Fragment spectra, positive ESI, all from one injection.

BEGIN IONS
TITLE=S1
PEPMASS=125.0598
107.0855 999
83.0493 694 C5H7O+ (C2H2O lost)
69.0338 365 C4H5O+ (C3H4O lost)
84.9598 314
79.0544 294 C6H7+ (CH2O2 lost)
97.0649 291 C6H9O+ (CO lost)
55.0548 281 C4H7+ (C3H2O2 lost)
81.0700 250 C6H9+ (CO2 lost)
55.9349 225
125.0606 167 C7H9O2+ (precursor)
111.0442 162 C6H7O2+ (CH2 lost)
110.0365 140 C6H6O2+•
91.0542 126
97.0076 123
END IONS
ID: Likely formula C7H8O2 ([M+H]+, ion C7H9O2+). Confidence 0.75. tR 0.8 min.

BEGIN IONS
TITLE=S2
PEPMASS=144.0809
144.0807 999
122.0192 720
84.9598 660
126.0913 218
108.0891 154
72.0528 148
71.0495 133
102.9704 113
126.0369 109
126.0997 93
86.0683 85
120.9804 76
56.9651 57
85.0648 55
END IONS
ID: Best ion formula, uncertain: C10H10N+. A better scan would help confirm this. tR 0.8 min.

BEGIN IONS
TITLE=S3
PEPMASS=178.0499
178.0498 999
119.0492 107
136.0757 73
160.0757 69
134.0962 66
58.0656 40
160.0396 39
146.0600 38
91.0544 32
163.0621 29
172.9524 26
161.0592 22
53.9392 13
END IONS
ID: Best ion formula, uncertain: C9H8NO3+. tR 0.8 min.

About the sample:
Source given for the study: environmental samples
Mass spectrometer: Q Exactive
Method: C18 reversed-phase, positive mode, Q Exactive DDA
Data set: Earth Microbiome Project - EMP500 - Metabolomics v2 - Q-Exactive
